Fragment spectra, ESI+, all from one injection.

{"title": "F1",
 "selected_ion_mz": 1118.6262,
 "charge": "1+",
 "msms": [[70.0655, 100, "C4H8N+"], [72.0811, 48, "C4H10N+"], [86.0966, 79, "C5H12N+"], [125.0709, 38, "C6H9N2O+"], [159.0913, 36, "C10H11N2+"], [199.1802, 50, "C11H23N2O+"], [227.1755, 91, "C12H23N2O2+"], [256.1447, 37, "C15H18N3O+"], [284.1395, 45, "C16H18N3O2+"], [531.2559, 36]]}
ID: Likely formula C56H83N11O13 ([M+H]+, ion C56H84N11O13+). Estimated probability 0.74. RT 3.8 min.
Candidates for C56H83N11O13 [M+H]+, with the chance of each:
16% CC(C)CC(N)C(=O)NC(CC(C)C)C(=O)NC(C(=O)NC(C(=O)NC(Cc1ccc(O)cc1)C(=O)N1CCCC1C(=O)NC(Cc1c[nH]c2ccccc12)C(=O)NC(C(=O)NC(CCC(N)=O)C(=O)O)C(C)O)C(C)C)C(C)C (in silico)
84% other

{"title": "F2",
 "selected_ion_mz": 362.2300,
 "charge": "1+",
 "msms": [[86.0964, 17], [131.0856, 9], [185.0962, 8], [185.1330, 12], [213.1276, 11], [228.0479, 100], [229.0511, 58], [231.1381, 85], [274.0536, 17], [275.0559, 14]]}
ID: Small ions: 131.0856 C10H11+, 86.0964 C5H12N+. Commonly read as 86.0964 (leucine or isoleucine immonium), though other structures fit. Formula: undetermined. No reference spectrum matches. RT 4.0 min.

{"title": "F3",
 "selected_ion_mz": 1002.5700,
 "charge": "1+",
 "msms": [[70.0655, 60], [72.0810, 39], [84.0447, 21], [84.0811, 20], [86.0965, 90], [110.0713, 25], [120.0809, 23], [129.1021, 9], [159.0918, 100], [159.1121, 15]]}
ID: Small ions: 159.0918 C10H11N2+, 120.0809 C8H10N+, 110.0713 C5H8N3+, 86.0965 C5H12N+, 84.0811 C5H10N+, 84.0447 C4H6NO+, 72.0810 C4H10N+, 70.0655 C4H8N+. Commonly read as 159.0918 (tryptophan immonium), 120.0809 (phenylalanine immonium), 110.0713 (histidine immonium), though other structures fit. Formula: undetermined. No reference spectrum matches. RT 3.8 min.

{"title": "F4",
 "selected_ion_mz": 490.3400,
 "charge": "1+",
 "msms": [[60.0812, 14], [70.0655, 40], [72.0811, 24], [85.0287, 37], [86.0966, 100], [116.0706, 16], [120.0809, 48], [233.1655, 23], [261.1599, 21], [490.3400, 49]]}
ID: Small ions: 120.0809 C8H10N+, 116.0706 C5H10NO2+, 86.0966 C5H12N+, 85.0287 C4H5O2+, 72.0811 C4H10N+, 70.0655 C4H8N+, 60.0812 C3H10N+. Commonly read as 120.0809 (phenylalanine immonium), 86.0966 (leucine or isoleucine immonium), 85.0287 (the acylcarnitine marker), though other structures fit. Formula: undetermined. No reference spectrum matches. RT 3.7 min.

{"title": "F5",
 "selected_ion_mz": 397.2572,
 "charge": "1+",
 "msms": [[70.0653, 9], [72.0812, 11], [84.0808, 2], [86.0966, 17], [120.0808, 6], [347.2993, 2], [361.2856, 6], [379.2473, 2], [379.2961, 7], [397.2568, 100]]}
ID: Precursor loses H2O to 379.2473. Small ions: 120.0808 C8H10N+, 86.0966 C5H12N+, 84.0808 C5H10N+, 72.0812 C4H10N+, 70.0653 C4H8N+. Commonly read as 120.0808 (phenylalanine immonium), 86.0966 (leucine or isoleucine immonium), 70.0653 (proline immonium), though other structures fit. Formula: undetermined. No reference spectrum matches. RT 3.7 min.

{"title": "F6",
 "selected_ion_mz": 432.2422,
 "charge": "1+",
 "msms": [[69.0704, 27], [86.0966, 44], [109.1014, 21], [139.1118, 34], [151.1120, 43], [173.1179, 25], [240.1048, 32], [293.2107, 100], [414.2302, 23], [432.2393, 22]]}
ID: Tentative formulas, best first: C21H38NO6S+ 0.60. The first would be C21H37NO6S as [M+H]+. Assuming C21H38NO6S+: main product ions: 414.2302 C21H36NO5S+, 293.2107 C18H29O3+, 240.1048 C12H18NO2S+, 173.1179 C9H17O3+, 151.1120 C10H15O+, 139.1118 C9H15O+, 109.1014 C8H13+, 86.0966 C5H12N+, 69.0704 C5H9+. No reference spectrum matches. RT 3.8 min.

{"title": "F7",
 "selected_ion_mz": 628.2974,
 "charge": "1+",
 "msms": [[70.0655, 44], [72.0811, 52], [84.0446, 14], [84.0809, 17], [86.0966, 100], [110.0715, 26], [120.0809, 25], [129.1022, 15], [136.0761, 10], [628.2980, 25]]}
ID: Small ions: 136.0761 C8H10NO+, 129.1022 C6H13N2O+, 120.0809 C8H10N+, 110.0715 C5H8N3+, 86.0966 C5H12N+, 84.0809 C5H10N+, 84.0446 C4H6NO+, 72.0811 C4H10N+, 70.0655 C4H8N+. Commonly read as 120.0809 (phenylalanine immonium), 110.0715 (histidine immonium), 86.0966 (leucine or isoleucine immonium), though other structures fit. Tentative formulas, best first: C34H43N3NaO7+ 0.16. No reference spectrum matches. RT 3.6 min.

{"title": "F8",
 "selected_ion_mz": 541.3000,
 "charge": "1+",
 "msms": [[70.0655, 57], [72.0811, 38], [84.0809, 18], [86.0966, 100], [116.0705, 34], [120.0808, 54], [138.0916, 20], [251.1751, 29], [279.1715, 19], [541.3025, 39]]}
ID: Small ions: 138.0916 C8H12NO+, 120.0808 C8H10N+, 116.0705 C5H10NO2+, 86.0966 C5H12N+, 84.0809 C5H10N+, 72.0811 C4H10N+, 70.0655 C4H8N+. Commonly read as 120.0808 (phenylalanine immonium), 86.0966 (leucine or isoleucine immonium), 84.0809 (lysine or pipecolate immonium), though other structures fit. Formula: undetermined. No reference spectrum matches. RT 4.0 min.

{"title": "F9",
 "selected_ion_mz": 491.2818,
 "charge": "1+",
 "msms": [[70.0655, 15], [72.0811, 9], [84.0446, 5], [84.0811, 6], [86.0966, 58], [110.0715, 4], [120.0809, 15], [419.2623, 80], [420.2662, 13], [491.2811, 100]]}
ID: Small ions: 120.0809 C8H10N+, 110.0715 C5H8N3+, 86.0966 C5H12N+, 84.0811 C5H10N+, 84.0446 C4H6NO+, 72.0811 C4H10N+, 70.0655 C4H8N+. Commonly read as 120.0809 (phenylalanine immonium), 86.0966 (leucine or isoleucine immonium), 70.0655 (proline immonium), though other structures fit. Formula: undetermined. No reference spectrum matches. RT 4.0 min.

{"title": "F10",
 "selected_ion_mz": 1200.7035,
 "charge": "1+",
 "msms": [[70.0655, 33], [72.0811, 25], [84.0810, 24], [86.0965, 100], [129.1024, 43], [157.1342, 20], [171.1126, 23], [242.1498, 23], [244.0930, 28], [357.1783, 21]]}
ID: Small ions: 157.1342 C8H17N2O+, 129.1024 C6H13N2O+, 86.0965 C5H12N+, 84.0810 C5H10N+, 72.0811 C4H10N+, 70.0655 C4H8N+. Commonly read as 86.0965 (leucine or isoleucine immonium), 84.0810 (lysine or pipecolate immonium), 70.0655 (proline immonium), though other structures fit. Formula: undetermined. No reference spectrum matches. RT 4.0 min.

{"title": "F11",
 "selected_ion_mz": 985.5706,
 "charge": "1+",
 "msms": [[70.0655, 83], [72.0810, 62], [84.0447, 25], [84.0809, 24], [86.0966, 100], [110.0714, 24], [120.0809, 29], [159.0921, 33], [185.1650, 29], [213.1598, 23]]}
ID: Small ions: 159.0921 C10H11N2+, 120.0809 C8H10N+, 110.0714 C5H8N3+, 86.0966 C5H12N+, 84.0809 C5H10N+, 84.0447 C4H6NO+, 72.0810 C4H10N+, 70.0655 C4H8N+. Commonly read as 159.0921 (tryptophan immonium), 120.0809 (phenylalanine immonium), 110.0714 (histidine immonium), though other structures fit. Formula: undetermined. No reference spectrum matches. RT 3.7 min.

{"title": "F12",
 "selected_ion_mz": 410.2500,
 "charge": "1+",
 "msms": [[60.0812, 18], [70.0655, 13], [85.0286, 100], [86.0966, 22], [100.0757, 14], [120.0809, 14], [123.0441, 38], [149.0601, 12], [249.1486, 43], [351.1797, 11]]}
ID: Small ions: 123.0441 C7H7O2+, 120.0809 C8H10N+, 100.0757 C5H10NO+, 86.0966 C5H12N+, 85.0286 C4H5O2+, 70.0655 C4H8N+, 60.0812 C3H10N+. Commonly read as 86.0966 (leucine or isoleucine immonium), 85.0286 (the acylcarnitine marker), though other structures fit. Formula: undetermined. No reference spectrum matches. RT 3.7 min.

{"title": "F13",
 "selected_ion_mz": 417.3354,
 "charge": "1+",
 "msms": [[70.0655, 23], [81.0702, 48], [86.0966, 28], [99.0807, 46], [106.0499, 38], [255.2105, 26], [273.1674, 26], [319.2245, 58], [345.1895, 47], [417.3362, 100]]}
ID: Small ions: 106.0499 C3H8NO3+, 99.0807 C6H11O+, 86.0966 C5H12N+, 81.0702 C6H9+, 70.0655 C4H8N+. Commonly read as 86.0966 (leucine or isoleucine immonium), 70.0655 (proline immonium), though other structures fit. Formula: undetermined. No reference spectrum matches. RT 3.9 min.

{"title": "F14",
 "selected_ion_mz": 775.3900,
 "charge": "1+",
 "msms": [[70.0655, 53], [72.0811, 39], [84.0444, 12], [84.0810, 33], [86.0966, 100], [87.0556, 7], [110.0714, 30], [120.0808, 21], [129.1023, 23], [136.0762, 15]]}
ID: Small ions: 136.0762 C8H10NO+, 129.1023 C6H13N2O+, 120.0808 C8H10N+, 110.0714 C5H8N3+, 87.0556 C3H7N2O+, 86.0966 C5H12N+, 84.0810 C5H10N+, 84.0444 C4H6NO+, 72.0811 C4H10N+, 70.0655 C4H8N+. Commonly read as 120.0808 (phenylalanine immonium), 110.0714 (histidine immonium), 86.0966 (leucine or isoleucine immonium), though other structures fit. Formula: undetermined. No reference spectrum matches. RT 4.0 min.

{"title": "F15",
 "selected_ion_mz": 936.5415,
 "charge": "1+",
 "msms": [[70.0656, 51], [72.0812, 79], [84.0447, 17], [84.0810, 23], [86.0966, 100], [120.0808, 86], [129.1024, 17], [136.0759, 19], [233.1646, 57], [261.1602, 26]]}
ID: Small ions: 136.0759 C8H10NO+, 129.1024 C6H13N2O+, 120.0808 C8H10N+, 86.0966 C5H12N+, 84.0810 C5H10N+, 84.0447 C4H6NO+, 72.0812 C4H10N+, 70.0656 C4H8N+. Commonly read as 136.0759 (tyrosine immonium), 120.0808 (phenylalanine immonium), 86.0966 (leucine or isoleucine immonium), though other structures fit. Formula: undetermined. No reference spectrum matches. RT 3.6 min.

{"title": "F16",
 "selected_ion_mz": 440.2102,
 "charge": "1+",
 "msms": [[70.0655, 19, "C4H8N+"], [72.0811, 13, "C4H10N+"], [84.0809, 30, "C5H10N+"], [86.0966, 30, "C5H12N+"], [173.1322, 14, "C13H17+"], [241.1955, 19, "C18H25+"], [251.1799, 39, "C19H23+"], [269.1901, 100, "C19H25O+"], [297.1849, 17, "C20H25O2+"], [315.1961, 44, "C20H27O3+"]]}
ID: Ion formula probably C22H34NO6S+. Class: Prenol lipids. Estimated probability 0.75. RT 3.9 min.

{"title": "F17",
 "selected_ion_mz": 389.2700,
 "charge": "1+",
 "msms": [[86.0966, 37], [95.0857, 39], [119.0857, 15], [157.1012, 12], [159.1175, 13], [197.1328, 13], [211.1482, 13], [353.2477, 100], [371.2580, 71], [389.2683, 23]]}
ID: Small ions: 159.1175 C12H15+, 157.1012 C12H13+, 119.0857 C9H11+, 95.0857 C7H11+, 86.0966 C5H12N+. Commonly read as 86.0966 (leucine or isoleucine immonium), though other structures fit. Formula: undetermined. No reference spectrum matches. RT 3.9 min.

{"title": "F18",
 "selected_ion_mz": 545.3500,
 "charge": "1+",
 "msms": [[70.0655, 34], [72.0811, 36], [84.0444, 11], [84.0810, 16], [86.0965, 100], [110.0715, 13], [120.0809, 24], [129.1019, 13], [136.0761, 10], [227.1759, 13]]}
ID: Small ions: 136.0761 C8H10NO+, 120.0809 C8H10N+, 110.0715 C5H8N3+, 86.0965 C5H12N+, 84.0810 C5H10N+, 84.0444 C4H6NO+, 72.0811 C4H10N+, 70.0655 C4H8N+. Commonly read as 120.0809 (phenylalanine immonium), 86.0965 (leucine or isoleucine immonium), 84.0810 (lysine or pipecolate immonium), though other structures fit. Formula: undetermined. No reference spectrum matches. RT 3.9 min.

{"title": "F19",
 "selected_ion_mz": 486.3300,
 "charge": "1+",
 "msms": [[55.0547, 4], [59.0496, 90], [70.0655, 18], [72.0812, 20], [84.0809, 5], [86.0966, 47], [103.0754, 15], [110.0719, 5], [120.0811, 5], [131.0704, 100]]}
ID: Small ions: 131.0704 C6H11O3+, 120.0811 C8H10N+, 103.0754 C5H11O2+, 86.0966 C5H12N+, 72.0812 C4H10N+, 70.0655 C4H8N+, 59.0496 C3H7O+. Commonly read as 86.0966 (leucine or isoleucine immonium), 70.0655 (proline immonium), though other structures fit. Tentative formulas, best first: C26H45N3NaO4+ 0.12. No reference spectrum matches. RT 4.0 min.

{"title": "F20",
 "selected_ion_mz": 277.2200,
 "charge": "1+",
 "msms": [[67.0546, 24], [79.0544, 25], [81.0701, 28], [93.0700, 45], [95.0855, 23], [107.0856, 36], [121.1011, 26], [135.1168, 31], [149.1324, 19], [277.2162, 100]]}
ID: Small ions: 67.0546 C5H7+. Tentative formulas, best first: C15H33O2S+ 0.12. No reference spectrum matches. RT 3.8 min.

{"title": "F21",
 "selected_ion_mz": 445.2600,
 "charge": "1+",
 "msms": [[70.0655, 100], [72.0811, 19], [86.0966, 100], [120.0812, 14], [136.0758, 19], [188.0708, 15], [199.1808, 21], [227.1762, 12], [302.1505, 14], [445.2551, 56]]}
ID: Small ions: 136.0758 C8H10NO+, 120.0812 C8H10N+, 86.0966 C5H12N+, 72.0811 C4H10N+, 70.0655 C4H8N+. Commonly read as 136.0758 (tyrosine immonium), 86.0966 (leucine or isoleucine immonium), 70.0655 (proline immonium), though other structures fit. Tentative formulas, best first: C27H33N4O2+ 0.23. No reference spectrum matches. RT 4.0 min.

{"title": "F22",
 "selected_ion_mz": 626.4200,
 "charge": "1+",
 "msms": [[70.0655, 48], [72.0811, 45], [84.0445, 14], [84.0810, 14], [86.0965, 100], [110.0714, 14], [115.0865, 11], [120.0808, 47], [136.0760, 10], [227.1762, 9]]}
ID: Small ions: 136.0760 C8H10NO+, 120.0808 C8H10N+, 115.0865 C5H11N2O+, 110.0714 C5H8N3+, 86.0965 C5H12N+, 84.0810 C5H10N+, 84.0445 C4H6NO+, 72.0811 C4H10N+, 70.0655 C4H8N+. Commonly read as 120.0808 (phenylalanine immonium), 86.0965 (leucine or isoleucine immonium), 70.0655 (proline immonium), though other structures fit. Formula: undetermined. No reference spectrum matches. RT 3.8 min.

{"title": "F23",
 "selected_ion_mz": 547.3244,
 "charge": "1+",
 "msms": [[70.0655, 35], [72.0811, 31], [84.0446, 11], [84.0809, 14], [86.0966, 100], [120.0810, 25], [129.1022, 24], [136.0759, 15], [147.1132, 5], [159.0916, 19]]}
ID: Small ions: 159.0916 C10H11N2+, 147.1132 C6H15N2O2+, 136.0759 C8H10NO+, 129.1022 C6H13N2O+, 120.0810 C8H10N+, 86.0966 C5H12N+, 84.0809 C5H10N+, 84.0446 C4H6NO+, 72.0811 C4H10N+, 70.0655 C4H8N+. Commonly read as 159.0916 (tryptophan immonium), 136.0759 (tyrosine immonium), 120.0810 (phenylalanine immonium), though other structures fit. Tentative formulas, best first: C27H43N6O6+ 0.12. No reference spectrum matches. RT 4.0 min.

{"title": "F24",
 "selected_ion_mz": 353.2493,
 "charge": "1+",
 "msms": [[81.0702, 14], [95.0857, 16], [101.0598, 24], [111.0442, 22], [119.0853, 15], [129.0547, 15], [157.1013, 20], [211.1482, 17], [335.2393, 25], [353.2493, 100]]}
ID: Precursor loses H2O to 335.2393. Small ions: 157.1013 C12H13+, 129.0547 C6H9O3+, 119.0853 C9H11+, 111.0442 C6H7O2+, 101.0598 C5H9O2+, 95.0857 C7H11+, 81.0702 C6H9+. Formula: undetermined. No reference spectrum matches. RT 3.9 min.

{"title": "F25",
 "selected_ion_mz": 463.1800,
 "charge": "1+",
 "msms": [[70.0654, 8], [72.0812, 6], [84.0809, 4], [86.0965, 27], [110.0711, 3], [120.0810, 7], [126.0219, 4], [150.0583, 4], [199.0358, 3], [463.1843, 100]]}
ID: Small ions: 120.0810 C8H10N+, 110.0711 C5H8N3+, 86.0965 C5H12N+, 84.0809 C5H10N+, 72.0812 C4H10N+, 70.0654 C4H8N+. Commonly read as 120.0810 (phenylalanine immonium), 86.0965 (leucine or isoleucine immonium), 84.0809 (lysine or pipecolate immonium), though other structures fit. Tentative formulas, best first: C25H27N4O3S+ 0.39. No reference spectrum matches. RT 3.6 min.

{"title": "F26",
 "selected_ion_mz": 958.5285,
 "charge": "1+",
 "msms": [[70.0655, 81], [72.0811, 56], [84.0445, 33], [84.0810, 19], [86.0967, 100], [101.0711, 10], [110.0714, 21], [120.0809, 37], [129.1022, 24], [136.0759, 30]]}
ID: Small ions: 136.0759 C8H10NO+, 129.1022 C6H13N2O+, 120.0809 C8H10N+, 110.0714 C5H8N3+, 101.0711 C4H9N2O+, 86.0967 C5H12N+, 84.0810 C5H10N+, 84.0445 C4H6NO+, 72.0811 C4H10N+, 70.0655 C4H8N+. Commonly read as 136.0759 (tyrosine immonium), 120.0809 (phenylalanine immonium), 110.0714 (histidine immonium), though other structures fit. Formula: undetermined. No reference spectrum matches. RT 3.6 min.

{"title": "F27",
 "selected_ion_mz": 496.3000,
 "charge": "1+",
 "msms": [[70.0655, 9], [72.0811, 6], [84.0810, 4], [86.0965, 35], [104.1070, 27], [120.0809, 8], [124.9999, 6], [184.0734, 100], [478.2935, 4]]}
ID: Small ions: 120.0809 C8H10N+, 104.1070 C5H14NO+, 86.0965 C5H12N+, 72.0811 C4H10N+, 70.0655 C4H8N+. Commonly read as 104.1070 (choline), though other structures fit. Formula: undetermined. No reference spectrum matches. RT 3.7 min.

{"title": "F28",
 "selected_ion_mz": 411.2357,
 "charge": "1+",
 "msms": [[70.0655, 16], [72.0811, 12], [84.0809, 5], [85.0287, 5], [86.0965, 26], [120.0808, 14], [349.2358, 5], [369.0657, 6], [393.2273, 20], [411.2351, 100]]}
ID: Small ions: 120.0808 C8H10N+, 86.0965 C5H12N+, 85.0287 C4H5O2+, 84.0809 C5H10N+, 72.0811 C4H10N+, 70.0655 C4H8N+. Commonly read as 120.0808 (phenylalanine immonium), 86.0965 (leucine or isoleucine immonium), 84.0809 (lysine or pipecolate immonium), though other structures fit. Formula: undetermined. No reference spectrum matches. RT 3.8 min.

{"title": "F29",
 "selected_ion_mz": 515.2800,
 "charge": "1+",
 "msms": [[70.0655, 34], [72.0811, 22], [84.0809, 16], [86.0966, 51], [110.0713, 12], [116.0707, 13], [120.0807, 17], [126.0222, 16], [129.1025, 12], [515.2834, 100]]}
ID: Small ions: 129.1025 C6H13N2O+, 120.0807 C8H10N+, 116.0707 C5H10NO2+, 110.0713 C5H8N3+, 86.0966 C5H12N+, 84.0809 C5H10N+, 72.0811 C4H10N+, 70.0655 C4H8N+. Commonly read as 120.0807 (phenylalanine immonium), 110.0713 (histidine immonium), 86.0966 (leucine or isoleucine immonium), though other structures fit. Formula: undetermined. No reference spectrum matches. RT 4.0 min.

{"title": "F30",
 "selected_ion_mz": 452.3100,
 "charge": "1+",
 "msms": [[69.0703, 4, "C5H9+"], [70.0657, 5, "C4H8N+"], [72.0812, 4, "C4H10N+"], [86.0966, 32, "C5H12N+"], [110.0714, 78, "C5H8N3+"], [120.0807, 13, "C8H10N+"], [156.0769, 35, "C6H10N3O2+"], [320.0856, 11], [406.3065, 18, "C23H40N3O3+ (loss of CH2O2)"], [452.3123, 100, "precursor"]]}
ID: Ion formula probably C24H42N3O5+. Estimated probability 0.62. RT 4.0 min.
Candidates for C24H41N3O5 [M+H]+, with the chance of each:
21% O=C(O)CCCCCCCCCCCCCCCCC(=O)NC(Cc1cnc[nH]1)C(=O)O (in silico)
79% other

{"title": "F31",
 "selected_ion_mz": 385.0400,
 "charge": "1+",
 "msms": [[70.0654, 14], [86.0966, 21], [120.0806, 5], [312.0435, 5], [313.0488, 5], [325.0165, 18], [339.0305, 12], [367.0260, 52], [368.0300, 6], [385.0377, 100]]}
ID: Small ions: 120.0806 C8H10N+, 86.0966 C5H12N+, 70.0654 C4H8N+. Commonly read as 86.0966 (leucine or isoleucine immonium), 70.0654 (proline immonium), though other structures fit. Formula: undetermined. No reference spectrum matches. RT 3.8 min.

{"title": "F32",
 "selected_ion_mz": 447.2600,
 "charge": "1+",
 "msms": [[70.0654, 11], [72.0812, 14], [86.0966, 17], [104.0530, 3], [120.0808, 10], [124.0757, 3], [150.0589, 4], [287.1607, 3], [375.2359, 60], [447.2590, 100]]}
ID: Small ions: 124.0757 C7H10NO+, 120.0808 C8H10N+, 86.0966 C5H12N+, 72.0812 C4H10N+, 70.0654 C4H8N+. Commonly read as 120.0808 (phenylalanine immonium), 86.0966 (leucine or isoleucine immonium), 70.0654 (proline immonium), though other structures fit. Formula: undetermined. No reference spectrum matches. RT 4.0 min.

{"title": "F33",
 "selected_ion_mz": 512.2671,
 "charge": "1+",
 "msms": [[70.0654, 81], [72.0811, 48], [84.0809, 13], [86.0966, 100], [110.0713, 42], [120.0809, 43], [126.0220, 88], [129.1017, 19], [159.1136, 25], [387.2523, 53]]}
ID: Small ions: 120.0809 C8H10N+, 110.0713 C5H8N3+, 86.0966 C5H12N+, 84.0809 C5H10N+, 72.0811 C4H10N+, 70.0654 C4H8N+. Commonly read as 120.0809 (phenylalanine immonium), 110.0713 (histidine immonium), 86.0966 (leucine or isoleucine immonium), though other structures fit. Formula: undetermined. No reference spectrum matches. RT 4.0 min.

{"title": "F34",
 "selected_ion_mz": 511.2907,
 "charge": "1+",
 "msms": [[70.0655, 30, "C4H8N+"], [72.0811, 21, "C4H10N+"], [86.0966, 66, "C5H12N+"], [110.0713, 9, "C5H8N3+"], [120.0808, 34, "C8H10N+"], [142.0627, 12, "C8H9NNa+"], [301.1523, 26], [368.2301, 15, "C20H31N3NaO2+"], [414.2371, 29, "C21H33N3NaO4+ (loss of C5H7NO)"], [511.2898, 100, "precursor"]]}
ID: Ion formula probably C26H40N4NaO5+. Estimated probability 0.54. RT 3.8 min.

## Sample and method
Organism: Mus musculus
Mass spectrometer: Q Exactive
Preparation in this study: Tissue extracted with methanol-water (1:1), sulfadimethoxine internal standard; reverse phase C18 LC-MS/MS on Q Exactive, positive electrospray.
Run details: method: reverse phase C18, positive ESI, Q Exactive; material: caecum; extract: methanol-water (1:1)
Dataset: ABX 3D Mouse Plates 1-16
